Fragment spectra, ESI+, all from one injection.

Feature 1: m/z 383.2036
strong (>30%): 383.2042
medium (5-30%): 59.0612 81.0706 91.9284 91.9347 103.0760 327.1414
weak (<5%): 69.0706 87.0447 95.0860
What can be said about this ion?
Likely Tributyl citrate, CCCCOC(=O)CC(O)(CC(=O)OCCCC)C(=O)OCCCC (C18H32O7, [M+Na]+). A better scan would help confirm this. Retention time: 9.9 min.
Structure candidates for C18H32O7 [M+Na]+, most likely first: Tributyl citrate, CCCCOC(=O)CC(O)(CC(=O)OCCCC)C(=O)OCCCC, p=0.70; none of these, p=0.30
Assigned peaks: 69.0706 C5H9+; 81.0706 C6H9+; 87.0447 C4H7O2+; 95.0860 C7H11+; 103.0760 C5H11O2+ from *C(=O)OCCCC; 327.1414 C14H24NaO7+; 383.2042 C18H32NaO7+ (precursor)

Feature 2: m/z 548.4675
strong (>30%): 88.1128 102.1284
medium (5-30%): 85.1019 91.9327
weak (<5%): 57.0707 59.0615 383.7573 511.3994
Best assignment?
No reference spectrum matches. Ranked ion formulas (unconfirmed): C34H62NO4+ (score 0.79, explains 74%). Under C34H62NO4+: fragments: 102.1284 C6H16N+, 88.1128 C5H14N+, 85.1019 C6H13+. Retention time: 9.8 min.

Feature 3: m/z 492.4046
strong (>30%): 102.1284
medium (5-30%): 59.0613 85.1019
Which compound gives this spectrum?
Ion formula probably C30H54NO4+. Retention time: 10.2 min.
Assigned peaks: 85.1019 C6H13+

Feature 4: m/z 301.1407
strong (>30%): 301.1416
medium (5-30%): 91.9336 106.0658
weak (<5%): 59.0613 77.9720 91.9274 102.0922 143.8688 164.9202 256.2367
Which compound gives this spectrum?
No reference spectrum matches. Formula: undetermined. Low-mass fragments fit 106.0658 C7H8N+, 59.0613 C2H7N2+. Retention time: 10.1 min.

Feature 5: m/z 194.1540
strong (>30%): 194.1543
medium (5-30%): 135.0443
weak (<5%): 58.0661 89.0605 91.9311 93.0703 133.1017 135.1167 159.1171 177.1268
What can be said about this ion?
Likely formula C12H19NO ([M+H]+, ion C12H20NO+). Retention time: 10.0 min.

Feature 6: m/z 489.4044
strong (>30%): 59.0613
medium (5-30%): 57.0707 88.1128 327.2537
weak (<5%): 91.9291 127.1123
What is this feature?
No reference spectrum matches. Formula: undetermined. Low-mass fragments fit 88.1128 C5H14N+, 59.0613 C2H7N2+, 57.0707 C4H9+. Retention time: 10.2 min.

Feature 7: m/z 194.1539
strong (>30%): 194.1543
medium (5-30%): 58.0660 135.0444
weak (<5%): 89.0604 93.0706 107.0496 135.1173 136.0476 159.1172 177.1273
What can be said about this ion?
Likely formula C12H19NO ([M+H]+, ion C12H20NO+). Retention time: 10.4 min.

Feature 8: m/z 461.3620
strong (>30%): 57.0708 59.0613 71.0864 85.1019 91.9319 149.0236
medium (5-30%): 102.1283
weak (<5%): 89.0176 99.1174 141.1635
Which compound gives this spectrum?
Ion formula C29H49O4+; adduct and structure open. Class: Benzene and substituted derivatives. Retention time: 9.9 min.
Assigned peaks: 57.0708 C4H9+; 71.0864 C5H11+; 85.1019 C6H13+; 99.1174 C7H15+; 149.0236 C8H5O3+

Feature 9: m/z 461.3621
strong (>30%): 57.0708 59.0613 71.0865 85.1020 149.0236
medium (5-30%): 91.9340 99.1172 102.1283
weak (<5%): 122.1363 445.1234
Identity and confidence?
Ion formula C29H49O4+; adduct and structure open. Class: Benzene and substituted derivatives. Retention time: 9.7 min.
Assigned peaks: 57.0708 C4H9+; 71.0865 C5H11+; 85.1020 C6H13+; 99.1172 C7H15+; 149.0236 C8H5O3+

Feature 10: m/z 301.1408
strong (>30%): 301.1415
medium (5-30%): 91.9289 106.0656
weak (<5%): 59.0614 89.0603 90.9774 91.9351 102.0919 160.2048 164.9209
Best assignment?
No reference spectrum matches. Formula: undetermined. Low-mass fragments fit 106.0656 C7H8N+, 89.0603 C4H9O2+, 59.0614 C2H7N2+. Commonly read as 89.0603 (polyethylene glycol unit), though other structures fit. Retention time: 9.7 min.

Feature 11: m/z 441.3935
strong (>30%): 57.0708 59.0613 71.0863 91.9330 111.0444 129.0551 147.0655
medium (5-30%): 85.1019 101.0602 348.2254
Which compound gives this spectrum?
Likely formula C27H52O4 ([M+H]+, ion C27H53O4+). Class: Fatty Acyls. Retention time: 10.1 min.
Structure candidates for C27H52O4 [M+H]+, most likely first: CCCCCCCCCCCCCOC(=O)CCCCC(=O)OCCCCCCCC (in silico), p=0.14; none of these, p=0.86
Assigned peaks: 57.0708 C4H9+; 71.0863 C5H11+; 85.1019 C6H13+; 101.0602 C5H9O2+; 111.0444 C6H7O2+; 129.0551 C6H9O3+; 147.0655 C6H11O4+

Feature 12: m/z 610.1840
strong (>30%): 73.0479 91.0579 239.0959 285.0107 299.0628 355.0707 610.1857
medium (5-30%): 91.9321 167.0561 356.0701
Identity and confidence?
Likely siloxane background ion. Retention time: 9.7 min.

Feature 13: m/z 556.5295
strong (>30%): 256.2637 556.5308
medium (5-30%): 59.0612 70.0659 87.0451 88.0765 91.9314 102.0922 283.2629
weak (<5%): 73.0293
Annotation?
Ion formula probably C34H70NO4+. Class: Fatty Acyls. Retention time: 9.9 min.
Assigned peaks: 73.0293 C3H5O2+; 87.0451 C4H7O2+; 256.2637 C16H34NO+; 283.2629 C18H35O2+; 556.5308 C34H70NO4+ (precursor)

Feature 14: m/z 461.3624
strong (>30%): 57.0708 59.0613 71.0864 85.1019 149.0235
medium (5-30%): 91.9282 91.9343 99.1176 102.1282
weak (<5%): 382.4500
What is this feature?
Ion formula C29H49O4+; adduct and structure open. Class: Benzene and substituted derivatives. Retention time: 10.2 min.
Assigned peaks: 57.0708 C4H9+; 71.0864 C5H11+; 85.1019 C6H13+; 99.1176 C7H15+; 149.0235 C8H5O3+

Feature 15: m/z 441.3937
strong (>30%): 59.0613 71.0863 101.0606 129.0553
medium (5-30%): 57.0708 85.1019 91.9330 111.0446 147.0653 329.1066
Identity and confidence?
Likely formula C27H52O4 ([M+H]+, ion C27H53O4+). Class: Fatty Acyls. Retention time: 10.3 min.
Structure candidates for C27H52O4 [M+H]+, most likely first: CCCCCCCCCCCCCOC(=O)CCCCC(=O)OCCCCCCCC (in silico), p=0.14; none of these, p=0.86
Assigned peaks: 57.0708 C4H9+; 71.0863 C5H11+; 85.1019 C6H13+; 101.0606 C5H9O2+; 111.0446 C6H7O2+; 129.0553 C6H9O3+; 147.0653 C6H11O4+

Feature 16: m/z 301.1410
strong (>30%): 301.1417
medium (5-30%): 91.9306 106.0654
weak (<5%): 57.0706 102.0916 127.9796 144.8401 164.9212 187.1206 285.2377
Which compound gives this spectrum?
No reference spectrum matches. Formula: undetermined. Low-mass fragments fit 106.0654 C7H8N+, 57.0706 C4H9+. Retention time: 10.3 min.

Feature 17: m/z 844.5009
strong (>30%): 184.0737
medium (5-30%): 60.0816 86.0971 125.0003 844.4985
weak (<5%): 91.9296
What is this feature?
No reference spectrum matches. Formula: undetermined. Low-mass fragments fit 86.0971 C5H12N+, 60.0816 C3H10N+. Retention time: 9.7 min.

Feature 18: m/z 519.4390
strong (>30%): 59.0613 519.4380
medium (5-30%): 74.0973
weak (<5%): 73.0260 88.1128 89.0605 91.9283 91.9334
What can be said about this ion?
Ion formula C31H60NaO4+; adduct and structure open. Another ion of the same compound would help confirm this. Some main peaks are unassigned, so the spectrum may be mixed. Retention time: 9.7 min.

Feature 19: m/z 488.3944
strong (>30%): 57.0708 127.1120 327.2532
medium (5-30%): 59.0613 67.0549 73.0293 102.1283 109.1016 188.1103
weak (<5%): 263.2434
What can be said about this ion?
Ion formula probably C27H54NO6+. Retention time: 9.8 min.
Assigned peaks: 57.0708 C4H9+; 67.0549 C5H7+; 73.0293 C3H5O2+; 109.1016 C8H13+; 127.1120 C8H15O+; 327.2532 C19H35O4+

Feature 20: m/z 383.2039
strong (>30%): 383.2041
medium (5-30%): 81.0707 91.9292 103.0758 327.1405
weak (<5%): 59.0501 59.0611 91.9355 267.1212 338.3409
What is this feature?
Likely Tributyl citrate, CCCCOC(=O)CC(O)(CC(=O)OCCCC)C(=O)OCCCC (C18H32O7, [M+Na]+). Class: Carboxylic acids and derivatives. Another ion of the same compound would help confirm this. Retention time: 10.0 min.
Assigned peaks: 59.0501 C3H7O+; 81.0707 C6H9+; 103.0758 C5H11O2+ from *C(=O)OCCCC; 267.1212 C12H20NaO5+; 327.1405 C14H24NaO7+; 383.2041 C18H32NaO7+ (precursor)

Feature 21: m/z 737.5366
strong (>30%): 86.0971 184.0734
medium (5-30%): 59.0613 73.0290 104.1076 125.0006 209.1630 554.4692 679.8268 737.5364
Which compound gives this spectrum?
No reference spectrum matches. Ranked ion formulas (unconfirmed): C43H75N2NaO4P+ (score 0.09, explains 85%). Low-mass fragments fit 104.1076 C5H14NO+, 86.0971 C5H12N+, 73.0290 C3H5O2+, 59.0613 C2H7N2+. Commonly read as 104.1076 (choline), though other structures fit. Retention time: 10.0 min.

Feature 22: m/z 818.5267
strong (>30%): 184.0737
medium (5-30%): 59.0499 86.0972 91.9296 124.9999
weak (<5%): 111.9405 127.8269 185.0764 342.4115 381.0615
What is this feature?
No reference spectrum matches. Formula: undetermined. Low-mass fragments fit 86.0972 C5H12N+, 59.0499 C3H7O+. Retention time: 10.0 min.

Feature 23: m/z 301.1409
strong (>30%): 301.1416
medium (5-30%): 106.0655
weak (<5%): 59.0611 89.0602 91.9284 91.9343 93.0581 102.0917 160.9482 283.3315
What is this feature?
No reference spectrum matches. Formula: undetermined. Low-mass fragments fit 106.0655 C7H8N+, 89.0602 C4H9O2+, 59.0611 C2H7N2+. Commonly read as 89.0602 (polyethylene glycol unit), though other structures fit. Retention time: 9.8 min.

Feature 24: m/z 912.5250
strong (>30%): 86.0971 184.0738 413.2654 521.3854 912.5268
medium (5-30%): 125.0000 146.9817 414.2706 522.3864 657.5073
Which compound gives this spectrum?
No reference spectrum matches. Formula: undetermined. Low-mass fragments fit 86.0971 C5H12N+. Retention time: 10.4 min.

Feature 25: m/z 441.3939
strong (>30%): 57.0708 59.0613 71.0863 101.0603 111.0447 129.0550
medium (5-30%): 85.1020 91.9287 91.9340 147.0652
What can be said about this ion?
Likely formula C27H52O4 ([M+H]+, ion C27H53O4+). Retention time: 9.8 min.
Structure candidates for C27H52O4 [M+H]+, most likely first: CCCCCCCCCCCCCOC(=O)CCCCC(=O)OCCCCCCCC (in silico), p=0.14; none of these, p=0.86
Assigned peaks: 57.0708 C4H9+; 71.0863 C5H11+; 85.1020 C6H13+; 101.0603 C5H9O2+; 111.0447 C6H7O2+; 129.0550 C6H9O3+; 147.0652 C6H11O4+

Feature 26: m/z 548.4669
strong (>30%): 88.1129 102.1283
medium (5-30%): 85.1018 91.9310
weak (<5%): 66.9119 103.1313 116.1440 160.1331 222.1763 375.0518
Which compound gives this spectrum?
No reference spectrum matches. Ranked ion formulas (unconfirmed): C34H62NO4+ (score 0.80, explains 70%). Low-mass fragments fit 102.1283 C6H16N+, 88.1129 C5H14N+, 85.1018 C6H13+. Retention time: 10.1 min.

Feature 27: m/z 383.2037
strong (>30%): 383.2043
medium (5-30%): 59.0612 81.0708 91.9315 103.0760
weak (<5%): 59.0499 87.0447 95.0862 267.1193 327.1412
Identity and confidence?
Likely Tributyl citrate, CCCCOC(=O)CC(O)(CC(=O)OCCCC)C(=O)OCCCC (C18H32O7, [M+Na]+). Class: Carboxylic acids and derivatives. Another ion of the same compound would help confirm this. Retention time: 10.2 min.
Assigned peaks: 59.0499 C3H7O+; 81.0708 C6H9+; 87.0447 C4H7O2+; 95.0862 C7H11+; 103.0760 C5H11O2+ from *C(=O)OCCCC; 267.1193 C12H20NaO5+; 327.1412 C14H24NaO7+; 383.2043 C18H32NaO7+ (precursor)

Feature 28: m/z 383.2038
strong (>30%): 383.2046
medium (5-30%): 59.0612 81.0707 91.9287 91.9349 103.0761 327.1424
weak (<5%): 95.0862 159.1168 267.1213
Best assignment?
Likely Tributyl citrate, CCCCOC(=O)CC(O)(CC(=O)OCCCC)C(=O)OCCCC (C18H32O7, [M+Na]+). A better scan would help confirm this. Retention time: 9.7 min.
Structure candidates for C18H32O7 [M+Na]+, most likely first: Tributyl citrate, CCCCOC(=O)CC(O)(CC(=O)OCCCC)C(=O)OCCCC, p=0.73; none of these, p=0.27
Assigned peaks: 81.0707 C6H9+; 95.0862 C7H11+; 103.0761 C5H11O2+ from *C(=O)OCCCC; 159.1168 C12H15+; 267.1213 C12H20NaO5+; 327.1424 C14H24NaO7+; 383.2046 C18H32NaO7+ (precursor)

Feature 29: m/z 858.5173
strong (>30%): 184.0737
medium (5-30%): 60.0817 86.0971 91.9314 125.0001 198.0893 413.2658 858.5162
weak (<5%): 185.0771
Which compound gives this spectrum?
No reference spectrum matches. Formula: undetermined. Low-mass fragments fit 86.0971 C5H12N+, 60.0817 C3H10N+. Retention time: 9.8 min.

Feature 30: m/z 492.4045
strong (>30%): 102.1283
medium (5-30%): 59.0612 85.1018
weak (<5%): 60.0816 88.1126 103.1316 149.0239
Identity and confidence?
Ion formula probably C30H54NO4+. Retention time: 9.9 min.
Assigned peaks: 85.1018 C6H13+

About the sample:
Sample origin: Homo sapiens
Mass spectrometer: Q-Exactive
Preparation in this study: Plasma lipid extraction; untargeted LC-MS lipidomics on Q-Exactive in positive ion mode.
Clinical group: early-stage lung cancer
Material: plasma
Method: positive mode LC-MS, Q-Exactive
Project: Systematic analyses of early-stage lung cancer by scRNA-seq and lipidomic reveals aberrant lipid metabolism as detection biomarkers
